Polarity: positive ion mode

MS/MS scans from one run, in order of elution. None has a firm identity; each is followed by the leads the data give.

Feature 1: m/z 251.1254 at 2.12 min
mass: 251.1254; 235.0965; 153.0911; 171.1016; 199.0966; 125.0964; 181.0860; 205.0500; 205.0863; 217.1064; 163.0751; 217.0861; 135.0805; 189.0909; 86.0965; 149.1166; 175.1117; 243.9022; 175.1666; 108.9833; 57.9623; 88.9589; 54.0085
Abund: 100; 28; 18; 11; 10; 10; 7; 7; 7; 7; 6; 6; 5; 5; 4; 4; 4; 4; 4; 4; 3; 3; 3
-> By mass alone: 171.1016 C9H15O3+, 153.0911 C9H13O2+, 125.0964 C8H13O+, 86.0965 C5H12N+.

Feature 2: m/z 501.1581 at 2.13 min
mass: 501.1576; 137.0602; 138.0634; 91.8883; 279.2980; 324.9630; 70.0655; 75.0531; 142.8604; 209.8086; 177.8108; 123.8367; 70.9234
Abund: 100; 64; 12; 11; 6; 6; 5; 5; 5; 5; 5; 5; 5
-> Likely formula C20H30O13 ([M+Na]+, ion C20H30NaO13+). This scan alone may not settle the call. Estimated probability 0.74.
Fragment ions: 137.0602 = C8H9O2+; 501.1576 = C20H30NaO13+ (precursor)

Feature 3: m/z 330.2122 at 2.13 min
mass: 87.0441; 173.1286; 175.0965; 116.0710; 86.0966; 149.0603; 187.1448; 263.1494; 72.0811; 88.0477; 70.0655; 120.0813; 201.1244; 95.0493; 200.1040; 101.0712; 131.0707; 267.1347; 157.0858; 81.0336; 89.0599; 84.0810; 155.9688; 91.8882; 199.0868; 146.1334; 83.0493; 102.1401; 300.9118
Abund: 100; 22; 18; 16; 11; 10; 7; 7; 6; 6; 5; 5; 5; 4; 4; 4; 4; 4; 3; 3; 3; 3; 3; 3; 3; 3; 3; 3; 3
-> By mass alone: 173.1286 C8H17N2O2+, 120.0813 C8H10N+, 116.0710 C5H10NO2+, 87.0441 C4H7O2+, 86.0966 C5H12N+, 72.0811 C4H10N+, 70.0655 C4H8N+.
